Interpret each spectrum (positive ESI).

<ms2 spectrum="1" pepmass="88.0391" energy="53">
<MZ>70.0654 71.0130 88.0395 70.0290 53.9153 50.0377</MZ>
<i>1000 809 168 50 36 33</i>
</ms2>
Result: Composition C3H6NO2+; not identified further. A better scan would help confirm this. The spectrum may be mixed. Observed at 17.8 min.

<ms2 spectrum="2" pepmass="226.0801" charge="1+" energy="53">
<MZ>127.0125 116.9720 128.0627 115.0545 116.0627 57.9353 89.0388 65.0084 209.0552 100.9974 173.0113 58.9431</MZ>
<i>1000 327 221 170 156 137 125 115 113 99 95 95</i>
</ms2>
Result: Composition C12H15ClNO+; not identified further. What was isolated is the M+2 isotope of that ion. Observed at 17.8 min.

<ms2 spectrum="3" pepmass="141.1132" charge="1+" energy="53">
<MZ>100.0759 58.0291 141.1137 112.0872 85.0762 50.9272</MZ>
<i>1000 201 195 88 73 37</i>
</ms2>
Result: Best ion formula, uncertain: C6H13N4+. Much of the strong signal is not assigned to this ion. Observed at 17.8 min.

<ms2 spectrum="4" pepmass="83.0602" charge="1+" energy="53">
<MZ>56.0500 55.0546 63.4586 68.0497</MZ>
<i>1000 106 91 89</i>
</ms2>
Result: Ion C4H7N2+, likely [M+H]+ of C4H6N2; structure open. Estimated probability 0.77. Observed at 17.8 min.
Annotated peaks: 56.0500 = C3H6N+
Candidates for C4H6N2 [M+H]+, with the chance of each: 4-methylimidazole, Cc1cnc[nH]1: 30% | Fomepizole, Cc1cn[nH]c1: 13% | 2-Methylimidazole, Cc1ncc[nH]1: 5% | 1-Methylimidazole, Cn1ccnc1: 4% | not listed: 48%

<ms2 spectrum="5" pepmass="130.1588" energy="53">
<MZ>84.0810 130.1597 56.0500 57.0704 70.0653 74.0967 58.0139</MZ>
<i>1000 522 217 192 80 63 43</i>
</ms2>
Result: Best ion formula, uncertain: C8H20N+. The spectrum may be mixed. Observed at 17.8 min.

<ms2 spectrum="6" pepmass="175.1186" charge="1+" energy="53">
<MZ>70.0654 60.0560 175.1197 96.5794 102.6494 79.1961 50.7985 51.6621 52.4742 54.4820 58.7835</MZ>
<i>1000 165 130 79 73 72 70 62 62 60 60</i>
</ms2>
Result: Likely Arginine, NC(N)=NCCCC(N)C(=O)O (C6H14N4O2, [M+H]+). Class: Carboxylic acids and derivatives. Estimated probability 0.73. Observed at 17.8 min.
Annotated peaks: 70.0654 = C4H8N+ | 175.1197 = precursor
Candidates for C6H14N4O2 [M+H]+, with the chance of each: Arginine, NC(N)=NCCCC(N)C(=O)O: 73% | not listed: 27%

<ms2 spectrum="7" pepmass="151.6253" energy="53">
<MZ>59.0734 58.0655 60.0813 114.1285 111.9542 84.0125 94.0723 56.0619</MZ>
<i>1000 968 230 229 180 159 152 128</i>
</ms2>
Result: No confident formula. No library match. Observed at 17.8 min.

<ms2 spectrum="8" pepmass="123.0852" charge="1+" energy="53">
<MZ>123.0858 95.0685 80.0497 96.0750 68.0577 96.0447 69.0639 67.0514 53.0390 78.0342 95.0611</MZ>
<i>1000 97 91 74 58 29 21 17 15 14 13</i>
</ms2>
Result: Mass differences fit HCN to 96.0750. No confident formula. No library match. Observed at 17.9 min.

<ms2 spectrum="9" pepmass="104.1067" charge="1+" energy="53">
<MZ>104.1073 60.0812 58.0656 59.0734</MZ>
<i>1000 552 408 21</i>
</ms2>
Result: [M]+ of C5H14NO; best candidate, uncertain: Choline, C[N+](C)(C)CCO. Class: Organonitrogen compounds. Estimated probability 0.59. Observed at 17.9 min.
Annotated peaks: 58.0656 = C3H8N+ | 60.0812 = C3H10N+ | 104.1073 = precursor
Candidates for C5H14NO [M]+, with the chance of each: Choline, C[N+](C)(C)CCO: 59% | not listed: 41%

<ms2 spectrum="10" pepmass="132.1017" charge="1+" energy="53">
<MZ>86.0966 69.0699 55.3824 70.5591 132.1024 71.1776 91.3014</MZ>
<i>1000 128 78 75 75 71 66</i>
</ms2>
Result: [M+H]+ of C6H13NO2; a weak lead is Isoleucine, CCC(C)C(N)C(=O)O or something close to it. Class: Carboxylic acids and derivatives. Estimated probability 0.53. Observed at 17.9 min.
Annotated peaks: 69.0699 = C5H9+ | 86.0966 = C5H12N+ | 132.1024 = precursor
Candidates for C6H13NO2 [M+H]+, with the chance of each: Isoleucine, CCC(C)C(N)C(=O)O: 26% | Leucine, CC(C)CC(N)C(=O)O: 9% | Norleucine, CCCCC(N)C(=O)O: 3% | not listed: 62%

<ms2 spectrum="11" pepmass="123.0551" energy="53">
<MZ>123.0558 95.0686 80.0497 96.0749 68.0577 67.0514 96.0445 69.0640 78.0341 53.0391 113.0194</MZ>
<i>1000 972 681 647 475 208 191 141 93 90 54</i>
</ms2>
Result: Composition C6H7N2O+; not identified further. The spectrum may be mixed. Observed at 17.9 min.

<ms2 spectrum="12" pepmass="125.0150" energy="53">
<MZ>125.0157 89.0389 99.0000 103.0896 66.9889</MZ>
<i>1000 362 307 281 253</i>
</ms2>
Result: Best ion formula, uncertain: C7H6Cl+. Possibly formed in the source. Estimated probability 0.59. Observed at 17.9 min.
Annotated peaks: 89.0389 = C7H5+ | 99.0000 = C5H4Cl+ | 125.0157 = precursor

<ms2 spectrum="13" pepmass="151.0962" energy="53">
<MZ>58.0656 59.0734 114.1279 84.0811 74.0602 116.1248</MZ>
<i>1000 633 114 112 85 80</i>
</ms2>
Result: No confident formula. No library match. Observed at 17.9 min.

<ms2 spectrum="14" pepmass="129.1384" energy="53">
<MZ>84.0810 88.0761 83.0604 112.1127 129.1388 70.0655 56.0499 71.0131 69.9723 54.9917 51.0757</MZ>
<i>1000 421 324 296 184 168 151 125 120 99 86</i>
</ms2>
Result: Ion C7H17N2+, likely [M+H]+ of C7H16N2; structure open. Estimated probability 0.77. The spectrum may be mixed. Observed at 17.9 min.
Annotated peaks: 56.0499 = C3H6N+ | 70.0655 = C4H8N+ | 84.0810 = C5H10N+ | 112.1127 = C7H14N+ | 129.1388 = precursor

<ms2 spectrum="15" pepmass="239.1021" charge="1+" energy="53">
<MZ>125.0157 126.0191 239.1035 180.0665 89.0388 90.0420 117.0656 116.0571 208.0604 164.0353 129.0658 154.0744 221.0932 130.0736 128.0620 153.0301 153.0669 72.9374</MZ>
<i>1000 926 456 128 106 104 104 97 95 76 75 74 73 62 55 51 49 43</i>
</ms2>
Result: Composition C13H17ClNO+; not identified further. What was isolated is the M+1 isotope of that ion. Observed at 17.9 min.

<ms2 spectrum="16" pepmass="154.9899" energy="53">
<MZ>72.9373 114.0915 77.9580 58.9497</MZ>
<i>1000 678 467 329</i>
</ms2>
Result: Likely inorganic or metal-containing ion. Estimated probability 0.65. Observed at 17.9 min.

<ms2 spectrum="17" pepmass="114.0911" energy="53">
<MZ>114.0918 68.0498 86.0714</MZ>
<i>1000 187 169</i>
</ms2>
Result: Ion C6H12NO+, likely [M+H]+ of C6H11NO; structure open. Estimated probability 0.86. The spectrum may be mixed. Observed at 17.9 min.
Annotated peaks: 68.0498 = C4H6N+ | 114.0918 = precursor
Candidates, with the chance of each: Leucine, CC(C)CC(N)C(=O)O as [M+H-H2O]+: 9% | Caprolactam, OC1=NCCCCC1 as [M+H]+: 3% | 1-Ethyl-2-pyrrolidinone, CCN1CCCC1=O as [M+H]+: 3% | not listed: 85%

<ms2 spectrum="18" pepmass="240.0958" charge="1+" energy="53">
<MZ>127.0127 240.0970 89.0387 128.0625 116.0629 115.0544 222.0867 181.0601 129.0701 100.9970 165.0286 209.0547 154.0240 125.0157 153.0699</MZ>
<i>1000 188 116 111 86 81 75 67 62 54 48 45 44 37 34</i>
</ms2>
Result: Composition C13H17ClNO+; not identified further. What was isolated is the M+2 isotope of that ion. Observed at 18.0 min.

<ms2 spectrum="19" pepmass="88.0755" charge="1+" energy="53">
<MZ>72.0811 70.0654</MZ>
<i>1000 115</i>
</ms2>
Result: Ion C4H10NO+, likely [M+H]+ of C4H9NO; structure open. Observed at 18.0 min.

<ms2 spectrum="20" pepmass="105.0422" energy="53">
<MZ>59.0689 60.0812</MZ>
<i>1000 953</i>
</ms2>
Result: Composition C4H6N2Na+; not identified further. This ion alone may not settle the call. Observed at 18.0 min.

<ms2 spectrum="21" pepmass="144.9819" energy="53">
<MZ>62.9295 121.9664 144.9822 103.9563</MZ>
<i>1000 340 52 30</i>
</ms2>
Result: Likely inorganic or metal-containing ion. Estimated probability 0.80. Observed at 18.0 min.

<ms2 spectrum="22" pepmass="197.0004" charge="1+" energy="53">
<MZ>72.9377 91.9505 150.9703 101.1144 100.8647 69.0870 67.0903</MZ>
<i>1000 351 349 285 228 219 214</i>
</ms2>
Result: Likely inorganic or metal-containing ion. A better scan would help confirm this. Estimated probability 0.78. Observed at 18.0 min.

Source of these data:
Organism: Rattus norvegicus
Acquired on: Thermo Q Exactive Orbitrap
Health: control (group housed)
Material: serum
Treatment: vehicle (saline)
Time: 3 weeks treatment
Sample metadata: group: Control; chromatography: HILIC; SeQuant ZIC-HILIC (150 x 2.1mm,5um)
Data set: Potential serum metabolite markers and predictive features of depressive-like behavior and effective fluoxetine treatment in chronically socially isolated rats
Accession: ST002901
